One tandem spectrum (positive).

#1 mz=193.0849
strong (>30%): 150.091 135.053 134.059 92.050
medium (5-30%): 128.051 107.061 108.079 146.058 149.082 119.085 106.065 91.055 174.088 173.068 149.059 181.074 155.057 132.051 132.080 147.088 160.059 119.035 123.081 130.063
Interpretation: Mass differences fit C2H2O3 to 119.085. Small ions: 123.081 C8H11O+, 119.085 C9H11+, 91.055 C7H7+. Possible markers: 91.055 (benzyl or tropylium). No formula scored well. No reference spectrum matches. RT 2.4 min.

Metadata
Source: Aspergillus terreus
Instrument: impact HD
Preparation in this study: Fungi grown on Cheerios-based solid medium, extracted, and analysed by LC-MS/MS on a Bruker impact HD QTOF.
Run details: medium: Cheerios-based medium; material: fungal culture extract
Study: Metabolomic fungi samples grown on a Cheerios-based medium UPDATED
